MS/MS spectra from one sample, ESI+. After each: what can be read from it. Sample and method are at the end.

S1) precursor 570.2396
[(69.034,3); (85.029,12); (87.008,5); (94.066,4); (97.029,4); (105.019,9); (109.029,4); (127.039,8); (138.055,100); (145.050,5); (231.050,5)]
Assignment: Peaks explained: 145.050 C6H9O4+, 138.055 C7H8NO2+, 127.039 C6H7O3+, 105.019 C3H5O4+, 87.008 C3H3O3+, 85.029 C4H5O2+. Ion formula probably C23H40NO15+. Likely class: Organooxygen compounds. Energy setting: 27.5.

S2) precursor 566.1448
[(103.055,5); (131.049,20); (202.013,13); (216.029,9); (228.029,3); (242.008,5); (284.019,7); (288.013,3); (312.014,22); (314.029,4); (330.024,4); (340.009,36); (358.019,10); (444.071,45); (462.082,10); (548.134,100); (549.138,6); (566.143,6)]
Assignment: Precursor loses H2O to 548.134. Candidate ion formulas, none certain: C32H24NO9+, score 0.90. Under C32H24NO9+: peaks explained: 548.134 C32H22NO8+, 444.071 C24H14NO8+. Energy setting: 27.5.

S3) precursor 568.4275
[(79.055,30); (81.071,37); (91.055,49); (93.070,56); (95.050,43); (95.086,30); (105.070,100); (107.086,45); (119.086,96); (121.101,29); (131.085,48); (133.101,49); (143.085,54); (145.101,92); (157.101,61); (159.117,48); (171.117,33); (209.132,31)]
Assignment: Small ions: 145.101 C11H13+, 119.086 C9H11+, 105.070 C8H9+. Candidate ion formulas, none certain: C36H59NO2P+, score 0.11. Energy setting: 27.5.

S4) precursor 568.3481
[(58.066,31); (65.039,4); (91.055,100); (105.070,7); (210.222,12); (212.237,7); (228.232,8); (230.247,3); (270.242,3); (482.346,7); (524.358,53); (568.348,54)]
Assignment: Precursor loses CO2 to 524.358. Small ions: 105.070 C8H9+, 91.055 C7H7+. Possible markers: 91.055 (benzyl or tropylium). Energy setting: 27.5.

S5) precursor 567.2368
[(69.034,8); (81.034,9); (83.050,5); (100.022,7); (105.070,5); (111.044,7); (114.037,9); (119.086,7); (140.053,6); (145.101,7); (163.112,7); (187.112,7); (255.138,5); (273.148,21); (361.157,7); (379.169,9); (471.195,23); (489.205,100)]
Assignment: Small ions: 145.101 C11H13+, 119.086 C9H11+, 81.034 C5H5O+. Candidate ion formulas, none certain: C27H39N2O9S+, score 0.26. Energy setting: 27.5.

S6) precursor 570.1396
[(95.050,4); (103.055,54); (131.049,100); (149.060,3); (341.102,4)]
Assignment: Candidate ion formulas, none certain: C31H24NO10+, score 0.79. Under C31H24NO10+: assigned ions: 131.049 C9H7O+, 103.055 C8H7+. Energy setting: 27.5.

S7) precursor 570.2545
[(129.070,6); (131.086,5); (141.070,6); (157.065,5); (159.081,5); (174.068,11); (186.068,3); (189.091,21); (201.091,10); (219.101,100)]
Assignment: Fragment formulas: 219.101 C13H15O3+, 201.091 C13H13O2+, 189.091 C12H13O2+. Tentatively 5'-Methoxyisolariciresinol 3alpha-O-beta-glucopyranoside, COc1cc2c(cc1O)C(c1cc(OC)c(O)c(OC)c1)C(COC1OC(CO)C(O)C(O)C1O)C(CO)C2 or a related isomer (C27H36O12, [M+NH4]+). Likely class: Lignan glycosides. Energy setting: 27.5.
Candidates for C27H36O12 [M+NH4]+, with the chance of each: 5'-Methoxyisolariciresinol 3alpha-O-beta-glucopyranoside, COc1cc2c(cc1O)C(c1cc(OC)c(O)c(OC)c1)C(COC1OC(CO)C(O)C(O)C1O)C(CO)C2 0.17; Lyoniside, COc1cc(C2c3c(cc(OC)c(O)c3OC)CC(CO)C2COC2OCC(O)C(O)C2O)cc(OC)c1O 0.13; none of these 0.70

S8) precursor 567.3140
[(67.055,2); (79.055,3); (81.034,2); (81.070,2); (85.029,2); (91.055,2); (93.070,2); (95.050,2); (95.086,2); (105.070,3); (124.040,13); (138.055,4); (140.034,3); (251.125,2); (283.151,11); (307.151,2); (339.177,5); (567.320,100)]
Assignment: Small ions: 138.055 C7H8NO2+, 124.040 C6H6NO2+, 105.070 C8H9+. Energy setting: 27.5.

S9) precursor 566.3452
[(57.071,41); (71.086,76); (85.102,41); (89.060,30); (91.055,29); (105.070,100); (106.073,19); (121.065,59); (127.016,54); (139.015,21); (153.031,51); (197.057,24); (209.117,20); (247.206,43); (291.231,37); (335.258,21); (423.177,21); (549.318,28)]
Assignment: Precursor loses NH3 to 549.318. Small ions: 121.065 C8H9O+, 105.070 C8H9+, 85.102 C6H13+. Energy setting: 27.5.

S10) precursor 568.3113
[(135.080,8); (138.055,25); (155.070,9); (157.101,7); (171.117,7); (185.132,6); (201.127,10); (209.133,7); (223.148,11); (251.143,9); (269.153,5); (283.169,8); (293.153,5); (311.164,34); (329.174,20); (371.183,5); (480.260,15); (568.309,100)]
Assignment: Small ions: 155.070 C8H11O3+, 138.055 C7H8NO2+, 135.080 C9H11O+. Energy setting: 27.5.

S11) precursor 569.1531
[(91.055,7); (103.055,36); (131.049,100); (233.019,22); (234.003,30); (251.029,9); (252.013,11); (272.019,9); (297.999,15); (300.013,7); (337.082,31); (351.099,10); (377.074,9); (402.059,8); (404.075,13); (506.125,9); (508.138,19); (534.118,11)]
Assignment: Small ions: 103.055 C8H7+, 91.055 C7H7+. Energy setting: 27.5.

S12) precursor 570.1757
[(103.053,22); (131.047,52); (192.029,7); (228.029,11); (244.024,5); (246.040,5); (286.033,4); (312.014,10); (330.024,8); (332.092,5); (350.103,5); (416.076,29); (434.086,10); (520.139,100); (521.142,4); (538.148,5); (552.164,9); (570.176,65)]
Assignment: Assigned ions: 552.164 C32H26NO8+, 520.139 C31H22NO7+, 434.086 C23H16NO8+, 416.076 C23H14NO7+. Ion C32H28NO9+, likely [M+H]+ of C32H27NO9; structure open. Energy setting: 27.5.

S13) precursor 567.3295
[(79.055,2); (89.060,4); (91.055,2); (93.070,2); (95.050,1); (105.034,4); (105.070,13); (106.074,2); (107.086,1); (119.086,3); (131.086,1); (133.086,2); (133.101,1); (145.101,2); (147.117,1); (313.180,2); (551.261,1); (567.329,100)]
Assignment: Small ions: 119.086 C9H11+, 105.070 C8H9+, 89.060 C4H9O2+. Possible markers: 89.060 (polyethylene glycol unit). Candidate ion formulas, none certain: C32H48NaO7+, score 0.30. Energy setting: 27.5.

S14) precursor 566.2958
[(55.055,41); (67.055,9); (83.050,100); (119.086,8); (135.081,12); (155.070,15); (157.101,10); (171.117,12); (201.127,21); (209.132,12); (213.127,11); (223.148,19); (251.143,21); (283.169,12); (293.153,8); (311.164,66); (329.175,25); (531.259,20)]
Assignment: Precursor loses H2O + NH3 to 531.259. Fragments: 311.164 C20H23O3+, 83.050 C5H7O+, 55.055 C4H7+. Ion formula probably C29H44NO10+. Energy setting: 27.5.
Candidates for C29H40O10 [M+NH4]+, with the chance of each: Ajugamarin A 1, CC=C(C)C(=O)OC1CCC2(CO2)C2(COC(C)=O)C(OC(C)=O)CC(C)C(C)(CC(O)C3=CC(=O)OC3)C12 0.20; CC=C(C)C(=O)OC1C(O)CC2C(C)(C3CC4C=COC4O3)C(C)CC(OC(C)=O)C2(COC(C)=O)C12CO2 0.07; none of these 0.73

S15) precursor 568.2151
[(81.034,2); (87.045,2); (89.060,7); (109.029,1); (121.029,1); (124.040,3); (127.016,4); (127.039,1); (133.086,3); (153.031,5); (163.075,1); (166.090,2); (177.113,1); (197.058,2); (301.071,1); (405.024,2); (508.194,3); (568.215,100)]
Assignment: Precursor loses C2H4O2 to 508.194. Fragment formulas: 508.194 C26H31NNaO8+, 153.031 C9H6NaO+, 133.086 C6H13O3+, 127.016 C7H4NaO+, 124.040 C6H6NO2+, 89.060 C4H9O2+. Ion formula probably C28H35NNaO10+. Energy setting: 27.5.

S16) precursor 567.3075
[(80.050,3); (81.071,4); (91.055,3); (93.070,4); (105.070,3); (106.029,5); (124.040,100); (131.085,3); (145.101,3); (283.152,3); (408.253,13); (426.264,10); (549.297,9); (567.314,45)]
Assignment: Peaks explained: 549.297 C32H41N2O6+, 426.264 C26H36NO4+, 408.253 C26H34NO3+, 124.040 C6H6NO2+. Ion formula probably C32H43N2O7+. Energy setting: 27.5.

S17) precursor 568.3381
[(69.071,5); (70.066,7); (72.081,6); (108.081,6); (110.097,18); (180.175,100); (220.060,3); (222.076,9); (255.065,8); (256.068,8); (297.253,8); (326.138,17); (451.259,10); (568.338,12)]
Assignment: Small ions: 110.097 C7H12N+, 108.081 C7H10N+. Candidate ion formulas, none certain: C32H46N3O6+, score 0.31. Energy setting: 27.5.

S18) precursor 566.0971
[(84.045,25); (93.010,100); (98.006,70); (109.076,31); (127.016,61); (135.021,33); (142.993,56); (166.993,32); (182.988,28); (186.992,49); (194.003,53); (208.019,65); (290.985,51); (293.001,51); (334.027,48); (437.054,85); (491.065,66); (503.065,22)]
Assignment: Precursor loses C2H5NO2 to 491.065, C5H7NO3 to 437.054. Small ions: 109.076 C6H9N2+, 84.045 C4H6NO+. Possible markers: 84.045 (glutamate or glutamine fragment). Energy setting: 27.5.

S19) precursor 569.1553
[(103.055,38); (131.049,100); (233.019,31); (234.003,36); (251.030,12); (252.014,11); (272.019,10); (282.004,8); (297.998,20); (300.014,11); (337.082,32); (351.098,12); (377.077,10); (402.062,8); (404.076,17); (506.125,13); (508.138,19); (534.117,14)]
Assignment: Precursor loses H2O + NH3 to 534.117. Candidate ion formulas, none certain: C31H25N2O9+, score 0.69. If right, neutral C31H24N2O9, [M+H]+. Under C31H25N2O9+: fragment formulas: 131.049 C9H7O+, 103.055 C8H7+. Energy setting: 27.5.

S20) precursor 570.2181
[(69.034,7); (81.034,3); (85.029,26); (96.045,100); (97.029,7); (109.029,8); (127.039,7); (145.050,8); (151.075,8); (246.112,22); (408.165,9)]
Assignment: Precursor loses C12H20O10 to 246.112. Main product ions: 408.165 C20H26NO8+, 246.112 C14H16NO3+, 85.029 C4H5O2+. Ion formula probably C26H36NO13+. Energy setting: 27.5.

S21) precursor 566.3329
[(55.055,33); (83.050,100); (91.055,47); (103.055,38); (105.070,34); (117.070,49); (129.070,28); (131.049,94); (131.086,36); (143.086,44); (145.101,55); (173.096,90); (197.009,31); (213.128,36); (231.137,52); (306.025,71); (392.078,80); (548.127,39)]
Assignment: Fragment formulas: 131.049 C9H7O+, 83.050 C5H7O+. Ion formula probably C30H48NO9+. Energy setting: 27.5.

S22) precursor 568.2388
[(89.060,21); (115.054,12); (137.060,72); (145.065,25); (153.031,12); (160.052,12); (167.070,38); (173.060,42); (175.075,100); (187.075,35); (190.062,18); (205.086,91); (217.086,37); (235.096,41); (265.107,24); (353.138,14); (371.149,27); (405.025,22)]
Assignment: Fragments: 205.086 C12H13O3+, 175.075 C11H11O2+, 137.060 C8H9O2+. Tentatively Isoeucommin A, COc1cc(C2OCC3C(c4cc(OC)c(O)c(OC)c4)OCC23)ccc1OC1OC(CO)C(O)C(O)C1O or a related isomer (C27H34O12, [M+NH4]+). Likely class: Lignan glycosides. Energy setting: 27.5.
Candidates for C27H34O12 [M+NH4]+, with the chance of each: Isoeucommin A, COc1cc(C2OCC3C(c4cc(OC)c(O)c(OC)c4)OCC23)ccc1OC1OC(CO)C(O)C(O)C1O 0.26; Eucommin A, COc1cc(C2OCC3C(c4cc(OC)c(OC5OC(CO)C(O)C(O)C5O)c(OC)c4)OCC23)ccc1O 0.11; none of these 0.63

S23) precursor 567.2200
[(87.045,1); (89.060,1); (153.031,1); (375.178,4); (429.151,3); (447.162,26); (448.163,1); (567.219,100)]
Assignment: Assigned ions: 447.162 C21H28NaO9+, 429.151 C21H26NaO8+, 375.178 C19H28NaO6+, 89.060 C4H9O2+, 87.045 C4H7O2+. Ion C29H36NaO10+, likely [M+Na]+ of C29H36O10; structure open. Energy setting: 27.5.

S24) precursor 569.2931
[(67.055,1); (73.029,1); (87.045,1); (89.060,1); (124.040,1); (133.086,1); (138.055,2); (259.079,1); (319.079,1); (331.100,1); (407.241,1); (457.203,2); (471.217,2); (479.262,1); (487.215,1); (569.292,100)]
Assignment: Precursor loses C6H10O5 to 407.241. Ion formula probably C27H46NaO11+. Energy setting: 27.5.

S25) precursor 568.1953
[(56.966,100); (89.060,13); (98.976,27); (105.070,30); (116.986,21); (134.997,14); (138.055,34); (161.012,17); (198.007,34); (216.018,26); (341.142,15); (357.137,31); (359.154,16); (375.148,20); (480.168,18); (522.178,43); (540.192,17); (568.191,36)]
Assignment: Small ions: 138.055 C7H8NO2+, 105.070 C8H9+, 89.060 C4H9O2+. Energy setting: 27.5.

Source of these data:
Study organism: Scutellaria barbata
MS platform: Q Exactive
Study: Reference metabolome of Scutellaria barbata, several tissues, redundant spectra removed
